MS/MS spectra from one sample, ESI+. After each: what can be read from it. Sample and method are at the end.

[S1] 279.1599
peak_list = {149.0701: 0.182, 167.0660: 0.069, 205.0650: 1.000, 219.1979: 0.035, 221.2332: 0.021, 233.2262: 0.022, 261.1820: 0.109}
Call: Best ion formula, uncertain: C16H23O4+. This scan alone may not settle the call. Some main peaks are unassigned, so the spectrum may be mixed. RT 1084 s.

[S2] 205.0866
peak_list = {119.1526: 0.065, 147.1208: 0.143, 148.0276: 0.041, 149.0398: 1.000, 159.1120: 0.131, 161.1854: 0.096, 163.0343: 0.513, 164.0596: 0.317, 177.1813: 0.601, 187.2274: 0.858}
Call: Best ion formula, uncertain: C12H13O3+. This scan alone may not settle the call. RT 1087 s.

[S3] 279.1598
peak_list = {93.1240: 0.021, 95.0861: 0.028, 127.1125: 0.024, 135.0805: 0.029, 137.0960: 0.033, 149.0239: (1.000, "C8H5O3+ loss of C8H18O"), 168.0382: 0.024, 222.0057: 0.022, 233.1509: 0.031, 279.1571: (0.228, "precursor")}
Call: [M+H]+ of C16H22O4; a weak lead is Dibutyl phthalate, CCCCOC(=O)c1ccccc1C(=O)OCCCC or something close to it. Likely class: Benzene and substituted derivatives. RT 1092 s.
Ranked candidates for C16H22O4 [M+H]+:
- Dibutyl phthalate, CCCCOC(=O)c1ccccc1C(=O)OCCCC (0.51)
- Diisobutyl phthalate, CC(C)COC(=O)c1ccccc1C(=O)OCC(C)C (0.07)
- MEHP, CCCCC(CC)COC(=O)c1ccccc1C(=O)O (0.05)
- none of these (0.37)

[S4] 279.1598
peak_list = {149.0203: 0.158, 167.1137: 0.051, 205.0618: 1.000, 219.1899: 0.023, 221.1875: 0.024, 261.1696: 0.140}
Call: The ion is C16H23O4+. This scan alone may not settle the call. Some main peaks are unassigned, so the spectrum may be mixed. RT 1093 s.

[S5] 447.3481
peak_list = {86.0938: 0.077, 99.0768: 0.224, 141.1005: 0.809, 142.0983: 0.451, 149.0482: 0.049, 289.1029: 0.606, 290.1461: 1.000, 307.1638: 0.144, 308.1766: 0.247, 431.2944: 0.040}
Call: Best ion formula, uncertain: C28H47O4+. This scan alone may not settle the call. Some main peaks are unassigned, so the spectrum may be mixed. RT 1098 s.

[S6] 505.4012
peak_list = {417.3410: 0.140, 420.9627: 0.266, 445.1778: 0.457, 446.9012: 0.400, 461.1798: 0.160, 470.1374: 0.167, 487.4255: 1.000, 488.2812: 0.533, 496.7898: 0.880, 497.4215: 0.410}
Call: Best ion formula, uncertain: C30H53N2O4+. This scan alone may not settle the call. Some main peaks are unassigned, so the spectrum may be mixed. RT 1098 s.

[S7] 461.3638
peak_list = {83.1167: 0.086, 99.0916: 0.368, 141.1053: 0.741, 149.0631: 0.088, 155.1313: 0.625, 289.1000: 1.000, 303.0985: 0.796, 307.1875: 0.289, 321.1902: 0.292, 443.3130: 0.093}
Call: The ion is C29H49O4+. This scan alone may not settle the call. Some main peaks are unassigned, so the spectrum may be mixed. RT 1100 s.

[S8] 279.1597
peak_list = {109.1015: 0.029, 135.0800: 0.031, 149.0238: (1.000, "C8H5O3+ loss of C8H18O"), 216.7525: 0.021, 261.2238: 0.022, 279.1577: (0.222, "precursor")}
Call: [M+H]+ of C16H22O4; a weak lead is Dibutyl phthalate, CCCCOC(=O)c1ccccc1C(=O)OCCCC or something close to it. Likely class: Benzene and substituted derivatives. RT 1101 s.
Ranked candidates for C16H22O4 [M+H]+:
- Dibutyl phthalate, CCCCOC(=O)c1ccccc1C(=O)OCCCC (0.51)
- Diisobutyl phthalate, CC(C)COC(=O)c1ccccc1C(=O)OCC(C)C (0.07)
- MEHP, CCCCC(CC)COC(=O)c1ccccc1C(=O)O (0.05)
- none of these (0.37)

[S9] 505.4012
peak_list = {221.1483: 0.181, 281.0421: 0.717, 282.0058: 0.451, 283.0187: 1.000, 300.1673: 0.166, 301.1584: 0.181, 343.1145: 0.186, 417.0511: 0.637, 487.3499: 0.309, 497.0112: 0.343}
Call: Best ion formula, uncertain: C30H53N2O4+. This scan alone may not settle the call. Some main peaks are unassigned, so the spectrum may be mixed. RT 1108 s.

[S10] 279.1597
peak_list = {109.1014: 0.031, 113.0785: 0.022, 121.1008: 0.032, 137.0965: (0.042, "C9H13O+ loss of C7H10O3"), 149.0238: (1.000, "C8H5O3+ loss of C8H18O"), 209.9006: 0.022, 219.1005: 0.027, 225.8915: 0.023, 261.1493: 0.021, 279.1571: (0.181, "precursor")}
Call: Ion C16H23O4+, likely [M+H]+ of C16H22O4; structure open. Likely class: Benzene and substituted derivatives. RT 1112 s.
Ranked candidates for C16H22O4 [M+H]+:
- Dibutyl phthalate, CCCCOC(=O)c1ccccc1C(=O)OCCCC (0.30)
- MEHP, CCCCC(CC)COC(=O)c1ccccc1C(=O)O (0.17)
- Diisobutyl phthalate, CC(C)COC(=O)c1ccccc1C(=O)OCC(C)C (0.13)
- Octyl hydrogen phthalate, CCCCCCCCOC(=O)c1ccccc1C(=O)O (0.06)
- none of these (0.34)

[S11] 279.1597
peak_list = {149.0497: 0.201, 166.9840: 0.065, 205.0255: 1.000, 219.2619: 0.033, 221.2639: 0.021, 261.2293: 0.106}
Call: Best ion formula, uncertain: C16H23O4+. This scan alone may not settle the call. Some main peaks are unassigned, so the spectrum may be mixed. RT 1113 s.

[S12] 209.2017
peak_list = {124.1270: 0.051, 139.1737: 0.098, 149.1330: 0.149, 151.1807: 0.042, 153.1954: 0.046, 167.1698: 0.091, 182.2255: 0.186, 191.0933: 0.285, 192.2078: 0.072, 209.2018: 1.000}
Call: The ion is C13H25N2+. This scan alone may not settle the call. RT 1116 s.

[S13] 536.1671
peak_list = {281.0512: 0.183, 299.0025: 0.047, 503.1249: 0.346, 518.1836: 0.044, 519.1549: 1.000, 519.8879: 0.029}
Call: Reads as siloxane background ion. This scan alone may not settle the call. RT 1117 s.

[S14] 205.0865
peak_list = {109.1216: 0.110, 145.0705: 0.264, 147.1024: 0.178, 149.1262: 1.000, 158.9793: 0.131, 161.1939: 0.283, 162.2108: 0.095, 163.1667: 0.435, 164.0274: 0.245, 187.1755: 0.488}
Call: Best ion formula, uncertain: C12H13O3+. This scan alone may not settle the call. Some main peaks are unassigned, so the spectrum may be mixed. RT 1122 s.

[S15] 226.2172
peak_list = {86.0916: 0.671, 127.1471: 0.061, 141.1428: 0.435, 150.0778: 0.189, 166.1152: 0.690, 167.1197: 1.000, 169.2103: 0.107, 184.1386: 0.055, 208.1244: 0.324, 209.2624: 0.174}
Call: Fragments with one fitting formula: 127.1471 C9H19+. RT 1123 s.

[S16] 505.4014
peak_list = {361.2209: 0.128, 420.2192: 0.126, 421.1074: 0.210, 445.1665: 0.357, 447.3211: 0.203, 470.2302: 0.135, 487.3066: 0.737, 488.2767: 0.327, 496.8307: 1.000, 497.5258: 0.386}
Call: Best ion formula, uncertain: C30H53N2O4+. This scan alone may not settle the call. Some main peaks are unassigned, so the spectrum may be mixed. RT 1128 s.

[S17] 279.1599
peak_list = {109.0645: 0.021, 137.0971: 0.033, 149.0238: (1.000, "C8H5O3+ loss of C8H18O"), 150.1367: 0.023, 233.1158: 0.023, 261.1459: 0.025, 261.2210: 0.025, 279.1573: (0.175, "precursor")}
Call: [M+H]+ of C16H22O4; a weak lead is Dibutyl phthalate, CCCCOC(=O)c1ccccc1C(=O)OCCCC or something close to it. Likely class: Benzene and substituted derivatives. RT 1128 s.
Ranked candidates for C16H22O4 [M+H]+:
- Dibutyl phthalate, CCCCOC(=O)c1ccccc1C(=O)OCCCC (0.51)
- Diisobutyl phthalate, CC(C)COC(=O)c1ccccc1C(=O)OCC(C)C (0.07)
- MEHP, CCCCC(CC)COC(=O)c1ccccc1C(=O)O (0.05)
- none of these (0.37)

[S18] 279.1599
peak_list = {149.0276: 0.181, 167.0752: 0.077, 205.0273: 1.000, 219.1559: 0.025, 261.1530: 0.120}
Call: The ion is C16H23O4+. This scan alone may not settle the call. Some main peaks are unassigned, so the spectrum may be mixed. RT 1128 s.

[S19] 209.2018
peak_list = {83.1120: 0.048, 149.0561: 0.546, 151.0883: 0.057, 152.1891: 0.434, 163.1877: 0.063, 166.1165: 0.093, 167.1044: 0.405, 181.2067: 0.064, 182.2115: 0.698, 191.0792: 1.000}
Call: The ion is C13H25N2+. This scan alone may not settle the call. RT 1132 s.

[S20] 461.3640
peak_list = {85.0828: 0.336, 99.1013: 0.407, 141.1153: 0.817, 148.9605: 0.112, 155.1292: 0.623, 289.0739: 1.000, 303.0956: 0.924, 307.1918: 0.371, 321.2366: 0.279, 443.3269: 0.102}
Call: Best ion formula, uncertain: C29H49O4+. This scan alone may not settle the call. Some main peaks are unassigned, so the spectrum may be mixed. RT 1133 s.

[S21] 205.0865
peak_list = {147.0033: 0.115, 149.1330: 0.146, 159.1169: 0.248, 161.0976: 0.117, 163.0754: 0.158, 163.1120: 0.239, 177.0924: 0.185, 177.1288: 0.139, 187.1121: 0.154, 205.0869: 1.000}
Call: Best ion formula, uncertain: C12H13O3+. RT 1133 s.

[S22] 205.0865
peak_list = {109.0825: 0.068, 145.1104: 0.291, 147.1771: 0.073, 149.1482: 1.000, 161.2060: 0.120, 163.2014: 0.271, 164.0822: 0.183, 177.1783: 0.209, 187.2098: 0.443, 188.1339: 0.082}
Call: Best ion formula, uncertain: C12H13O3+. This scan alone may not settle the call. Some main peaks are unassigned, so the spectrum may be mixed. RT 1134 s.

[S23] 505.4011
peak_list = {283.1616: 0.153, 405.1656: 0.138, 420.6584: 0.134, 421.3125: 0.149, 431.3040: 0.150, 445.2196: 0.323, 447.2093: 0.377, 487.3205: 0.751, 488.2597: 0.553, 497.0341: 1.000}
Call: Best ion formula, uncertain: C30H53N2O4+. This scan alone may not settle the call. RT 1137 s.

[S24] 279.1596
peak_list = {109.1016: 0.023, 149.0238: (1.000, "C8H5O3+ loss of C8H18O"), 191.1039: 0.025, 233.1178: 0.029, 249.2920: 0.021, 279.1573: (0.162, "precursor")}
Call: [M+H]+ of C16H22O4; a weak lead is Dibutyl phthalate, CCCCOC(=O)c1ccccc1C(=O)OCCCC or something close to it. RT 1137 s.
Ranked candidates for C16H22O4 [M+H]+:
- Dibutyl phthalate, CCCCOC(=O)c1ccccc1C(=O)OCCCC (0.52)
- Diisobutyl phthalate, CC(C)COC(=O)c1ccccc1C(=O)OCC(C)C (0.07)
- MEHP, CCCCC(CC)COC(=O)c1ccccc1C(=O)O (0.05)
- none of these (0.36)

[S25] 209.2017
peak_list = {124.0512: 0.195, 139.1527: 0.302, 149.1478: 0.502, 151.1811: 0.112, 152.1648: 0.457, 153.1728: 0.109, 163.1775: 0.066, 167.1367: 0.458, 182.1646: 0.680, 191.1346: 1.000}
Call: The ion is C13H25N2+. This scan alone may not settle the call. RT 1141 s.

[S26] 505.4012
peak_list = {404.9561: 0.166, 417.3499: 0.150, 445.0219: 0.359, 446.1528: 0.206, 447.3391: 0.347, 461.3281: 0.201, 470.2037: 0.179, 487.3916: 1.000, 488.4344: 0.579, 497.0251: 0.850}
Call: Best ion formula, uncertain: C30H53N2O4+. This scan alone may not settle the call. RT 1145 s.

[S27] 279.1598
peak_list = {137.0976: 0.035, 149.0238: (1.000, "C8H5O3+ loss of C8H18O"), 233.1155: 0.026, 233.1522: 0.032, 261.2219: 0.034, 279.1579: (0.214, "precursor")}
Call: [M+H]+ of C16H22O4; a weak lead is Dibutyl phthalate, CCCCOC(=O)c1ccccc1C(=O)OCCCC or something close to it. Likely class: Benzene and substituted derivatives. RT 1146 s.
Ranked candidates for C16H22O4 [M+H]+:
- Dibutyl phthalate, CCCCOC(=O)c1ccccc1C(=O)OCCCC (0.51)
- Diisobutyl phthalate, CC(C)COC(=O)c1ccccc1C(=O)OCC(C)C (0.07)
- MEHP, CCCCC(CC)COC(=O)c1ccccc1C(=O)O (0.05)
- none of these (0.37)

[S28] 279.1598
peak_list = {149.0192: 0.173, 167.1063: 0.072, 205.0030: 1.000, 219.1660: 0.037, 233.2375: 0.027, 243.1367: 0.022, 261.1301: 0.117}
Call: The ion is C16H23O4+. This scan alone may not settle the call. Some main peaks are unassigned, so the spectrum may be mixed. RT 1147 s.

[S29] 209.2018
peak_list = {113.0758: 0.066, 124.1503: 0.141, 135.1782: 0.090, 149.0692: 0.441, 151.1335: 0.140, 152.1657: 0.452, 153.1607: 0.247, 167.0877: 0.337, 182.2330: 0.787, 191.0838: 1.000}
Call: The ion is C13H25N2+. This scan alone may not settle the call. RT 1149 s.

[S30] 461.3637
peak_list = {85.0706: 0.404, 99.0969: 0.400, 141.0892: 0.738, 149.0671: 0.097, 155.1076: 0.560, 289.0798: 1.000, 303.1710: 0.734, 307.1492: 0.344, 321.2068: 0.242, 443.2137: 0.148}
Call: Best ion formula, uncertain: C29H49O4+. This scan alone may not settle the call. Some main peaks are unassigned, so the spectrum may be mixed. RT 1150 s.

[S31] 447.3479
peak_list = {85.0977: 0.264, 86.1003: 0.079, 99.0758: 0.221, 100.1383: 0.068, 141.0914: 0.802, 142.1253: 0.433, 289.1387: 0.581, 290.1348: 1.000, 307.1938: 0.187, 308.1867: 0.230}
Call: Best ion formula, uncertain: C28H47O4+. This scan alone may not settle the call. Some main peaks are unassigned, so the spectrum may be mixed. RT 1153 s.

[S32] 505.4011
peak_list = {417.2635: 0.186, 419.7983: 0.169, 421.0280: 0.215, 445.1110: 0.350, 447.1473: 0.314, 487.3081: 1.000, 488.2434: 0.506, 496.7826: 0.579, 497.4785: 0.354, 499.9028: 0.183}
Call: Best ion formula, uncertain: C30H53N2O4+. This scan alone may not settle the call. RT 1154 s.

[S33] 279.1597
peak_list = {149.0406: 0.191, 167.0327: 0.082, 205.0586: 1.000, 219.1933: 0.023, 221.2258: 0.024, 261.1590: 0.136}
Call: The ion is C16H23O4+. This scan alone may not settle the call. Some main peaks are unassigned, so the spectrum may be mixed. RT 1155 s.

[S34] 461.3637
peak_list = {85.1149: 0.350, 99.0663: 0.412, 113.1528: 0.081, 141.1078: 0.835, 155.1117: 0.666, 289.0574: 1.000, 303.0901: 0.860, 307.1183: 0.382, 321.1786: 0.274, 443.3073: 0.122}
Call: The ion is C29H49O4+. This scan alone may not settle the call. Some main peaks are unassigned, so the spectrum may be mixed. RT 1159 s.

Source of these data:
MS platform: LTQ Velos ETD
Method: lipidomics LC-MS/MS positive mode
Run type: blank
Study: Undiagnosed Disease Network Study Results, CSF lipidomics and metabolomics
